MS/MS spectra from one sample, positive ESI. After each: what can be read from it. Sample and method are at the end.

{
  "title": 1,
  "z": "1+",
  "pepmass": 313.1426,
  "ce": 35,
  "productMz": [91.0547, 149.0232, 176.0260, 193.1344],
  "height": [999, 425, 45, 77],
  "annotation": ["C7H7+", "C8H5O3+ (C11H16O lost)", "", ""]
}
Likely Benzyl butyl phthalate, CCCCOC(=O)c1ccccc1C(=O)OCc1ccccc1 or a close isomer (C19H20O4, [M+H]+). Estimated probability 0.86. RT 15.9 min.
Chance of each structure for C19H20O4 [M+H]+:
Benzyl butyl phthalate, CCCCOC(=O)c1ccccc1C(=O)OCc1ccccc1, p=0.86
none of these, p=0.14

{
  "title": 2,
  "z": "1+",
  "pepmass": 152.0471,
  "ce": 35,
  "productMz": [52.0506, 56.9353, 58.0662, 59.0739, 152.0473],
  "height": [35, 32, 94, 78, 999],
  "annotation": ["", "", "C3H8N+ (C3H3KO lost)", "", "precursor"]
}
Tentative composition C6H11KNO+. This ion alone may not settle the call. Estimated probability 0.85. RT 15.8 min.

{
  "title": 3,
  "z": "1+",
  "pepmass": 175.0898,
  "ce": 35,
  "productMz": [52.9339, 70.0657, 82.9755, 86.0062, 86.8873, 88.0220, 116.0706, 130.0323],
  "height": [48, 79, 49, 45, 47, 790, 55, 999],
  "annotation": ["", "C4H8N+ (C3H7NOS lost)", "", "C3H4NS+ (C4H11NO lost)", "", "C3H6NS+ (C4H9NO lost)", "", "C5H8NOS+ (C2H7N lost)"]
}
Tentatively N,N-dimethylmorpholine-4-carbothioamide, CN(C)C(=S)N1CCOCC1 (C7H14N2OS, [M+H]+). Estimated probability 0.58. RT 16.1 min.
Chance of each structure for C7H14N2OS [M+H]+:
N,N-dimethylmorpholine-4-carbothioamide, CN(C)C(=S)N1CCOCC1, p=0.58
none of these, p=0.42

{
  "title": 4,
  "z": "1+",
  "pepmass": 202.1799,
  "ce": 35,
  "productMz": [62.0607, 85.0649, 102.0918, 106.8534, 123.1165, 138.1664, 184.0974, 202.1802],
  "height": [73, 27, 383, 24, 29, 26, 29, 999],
  "annotation": ["C2H8NO+ (C9H16O lost)", "C5H9O+ (C6H15NO lost)", "C5H12NO+ (C6H12O lost)", "", "C9H15+ (C2H9NO2 lost)", "", "", "precursor"]
}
[M+H]+ of C11H23NO2, probably 4-Hydroxy-1-(2-hydroxyethyl)-2,2,6,6-tetramethylpiperidine, CC1(C)CC(O)CC(C)(C)N1CCO. Estimated probability 0.77. RT 15.8 min.
Chance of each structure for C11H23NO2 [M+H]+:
4-Hydroxy-1-(2-hydroxyethyl)-2,2,6,6-tetramethylpiperidine, CC1(C)CC(O)CC(C)(C)N1CCO, p=0.77
1-(2-hydroxyethyl)-2,2,5,6-tetramethylpiperidin-4-ol, CC1C(O)CC(C)(C)N(CCO)C1C, p=0.04
1-(2-hydroxyethyl)-2,2,5,5-tetramethylpiperidin-4-ol, CC1(C)CN(CCO)C(C)(C)CC1O, p=0.04
none of these, p=0.15

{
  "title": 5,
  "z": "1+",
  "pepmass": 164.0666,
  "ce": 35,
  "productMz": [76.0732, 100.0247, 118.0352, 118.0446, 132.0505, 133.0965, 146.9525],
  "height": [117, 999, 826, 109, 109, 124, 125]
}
Probably not a sample metabolite as such: magnesium adduct ion, MgC6H10N3O+. A better scan would help confirm this. Estimated probability 0.85. RT 15.9 min.

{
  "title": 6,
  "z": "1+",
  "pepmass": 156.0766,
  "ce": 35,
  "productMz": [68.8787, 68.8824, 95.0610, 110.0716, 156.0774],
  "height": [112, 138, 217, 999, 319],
  "annotation": ["", "", "C5H7N2+ (CH3NO2 lost)", "C5H8N3+ (CH2O2 lost)", "precursor"]
}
Ion C6H10N3O2+, likely [M+H]+ of C6H9N3O2; structure open. Estimated probability 0.77. The spectrum may be mixed. RT 16.1 min.
Chance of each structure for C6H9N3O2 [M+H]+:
histidine, NC(Cc1c[nH]cn1)C(=O)O, p=0.38
3-Imidazolyl-alanine, NC(Cc1ncc[nH]1)C(=O)O, p=0.05
Cc1ncc(N)n1CC(=O)O (in silico), p=0.04
none of these, p=0.53

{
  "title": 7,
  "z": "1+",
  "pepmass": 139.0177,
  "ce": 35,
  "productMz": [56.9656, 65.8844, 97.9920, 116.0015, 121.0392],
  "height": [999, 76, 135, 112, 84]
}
Probably not a sample metabolite as such: calcium adduct ion, CaC4H7N2O+. A better scan would help confirm this. Estimated probability 0.90. RT 15.9 min.

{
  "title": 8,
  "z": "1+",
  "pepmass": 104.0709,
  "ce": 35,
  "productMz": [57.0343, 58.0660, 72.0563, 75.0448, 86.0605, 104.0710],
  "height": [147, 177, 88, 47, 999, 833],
  "annotation": ["C3H5O+ (CH5NO lost)", "C3H8N+ (CH2O2 lost)", "", "C3H7O2+ (CH3N lost)", "C4H8NO+ (H2O lost)", "precursor"]
}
Tentatively 3-aminoisobutanoic acid, CC(CN)C(=O)O (C4H9NO2, [M+H]+). Estimated probability 0.62. RT 15.9 min.
Chance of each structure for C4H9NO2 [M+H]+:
3-aminoisobutanoic acid, CC(CN)C(=O)O, p=0.62
none of these, p=0.38

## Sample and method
Species: Mus musculus
Mass spectrometer: Thermo Q Exactive Orbitrap
Time: embryonic day 12
Material: fetal heart
Treatment: 13C-glucose infusion of dam for 3 hours
Health: diabetic pregnancy (hyperglycemic)
Genotype: Akita diabetic dam
Dataset: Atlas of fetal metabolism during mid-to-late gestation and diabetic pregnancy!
